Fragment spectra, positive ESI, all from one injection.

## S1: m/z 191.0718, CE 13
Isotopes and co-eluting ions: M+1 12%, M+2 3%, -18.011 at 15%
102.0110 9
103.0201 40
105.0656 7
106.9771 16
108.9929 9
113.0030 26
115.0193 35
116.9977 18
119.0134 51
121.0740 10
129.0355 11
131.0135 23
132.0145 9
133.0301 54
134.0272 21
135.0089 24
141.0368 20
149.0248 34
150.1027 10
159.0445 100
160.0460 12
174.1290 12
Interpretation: Likely iron adduct ion: FeC7H19O2+. This scan alone may not settle the call. Confidence 0.93. RT = 17.9 min

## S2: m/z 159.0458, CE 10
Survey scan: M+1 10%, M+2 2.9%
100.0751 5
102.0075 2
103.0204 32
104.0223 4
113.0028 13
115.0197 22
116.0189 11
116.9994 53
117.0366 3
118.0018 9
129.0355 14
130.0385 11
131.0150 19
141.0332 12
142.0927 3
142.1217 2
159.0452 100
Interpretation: Neutral losses: C2H4 to 131.0150, CH2O to 129.0355, C3H6 to 116.9994, C2H6O to 113.0028. No confident formula. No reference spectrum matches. RT = 18.0 min

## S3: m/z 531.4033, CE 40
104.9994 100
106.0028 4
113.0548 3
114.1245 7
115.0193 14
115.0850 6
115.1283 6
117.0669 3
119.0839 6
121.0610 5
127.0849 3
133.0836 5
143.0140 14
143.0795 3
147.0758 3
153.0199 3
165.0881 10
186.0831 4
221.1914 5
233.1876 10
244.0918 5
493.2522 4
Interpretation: Tentative composition C30H59O5S+. This scan alone may not settle the call. Confidence 0.73. RT = 17.9 min.
Ranked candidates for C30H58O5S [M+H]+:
- 0.24 Didodecyl 3,3'-sulphinylbispropionate, CCCCCCCCCCCCOC(=O)CC[S+]([O-])CCC(=O)OCCCCCCCCCCCC
- 0.76 none of these
Peak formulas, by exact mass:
- m/z 104.9994 C3H5O2S+
- m/z 115.0193 C5H7OS+
- m/z 119.0839 C9H11+
- m/z 143.0140 C6H7O2S+
- m/z 233.1876 C16H25O+

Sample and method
Species: Homo sapiens
MS platform: Agilent 6550 QTOF
Material: follicular fluid
Method: HILIC positive mode
Clinical group: unexplained infertility
Sample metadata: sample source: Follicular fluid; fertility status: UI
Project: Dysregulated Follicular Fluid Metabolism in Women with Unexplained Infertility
